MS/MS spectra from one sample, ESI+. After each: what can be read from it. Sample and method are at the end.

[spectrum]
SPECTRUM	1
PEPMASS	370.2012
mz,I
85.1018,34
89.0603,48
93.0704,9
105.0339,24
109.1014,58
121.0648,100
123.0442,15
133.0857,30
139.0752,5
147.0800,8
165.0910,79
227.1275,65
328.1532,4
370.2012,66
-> Ion formula probably C22H28NO4+. (p = 0.80). Eluted at 2.2 min.
Assigned peaks: 85.1018: C6H13+ | 93.0704: C7H9+ | 105.0339: C7H5O+ | 109.1014: C8H13+ | 121.0648: C8H9O+ | 123.0442: C7H7O2+ | 139.0752: C8H11O2+ | 147.0800: C10H11O+ | 165.0910: C10H13O2+ | 370.2012: C22H28NO4+ (precursor)

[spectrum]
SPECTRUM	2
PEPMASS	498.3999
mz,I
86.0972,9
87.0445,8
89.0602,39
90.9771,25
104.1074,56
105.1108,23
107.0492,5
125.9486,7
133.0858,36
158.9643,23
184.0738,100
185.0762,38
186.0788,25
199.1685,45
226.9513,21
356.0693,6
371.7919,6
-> Small ions: 104.1074 C5H14NO+, 89.0602 C4H9O2+, 87.0445 C4H7O2+, 86.0972 C5H12N+. Often a marker: 104.1074 (choline), 89.0602 (polyethylene glycol unit); isomers are possible. No confident formula. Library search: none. Eluted at 2.6 min.

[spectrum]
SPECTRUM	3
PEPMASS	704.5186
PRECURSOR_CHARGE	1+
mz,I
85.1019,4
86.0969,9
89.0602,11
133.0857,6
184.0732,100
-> Small ions: 89.0602 C4H9O2+, 86.0969 C5H12N+. No confident formula. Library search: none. Eluted at 2.5 min.

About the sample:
Organism: Homo sapiens
MS platform: Exactive (Thermo Scientific)
Preparation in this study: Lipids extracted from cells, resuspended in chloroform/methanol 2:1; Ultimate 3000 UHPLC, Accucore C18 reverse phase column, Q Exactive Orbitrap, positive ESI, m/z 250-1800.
Treatment: palmitate
Extract: chloroform/methanol
Strain: HepG2
Material: hepatoma cells
Project: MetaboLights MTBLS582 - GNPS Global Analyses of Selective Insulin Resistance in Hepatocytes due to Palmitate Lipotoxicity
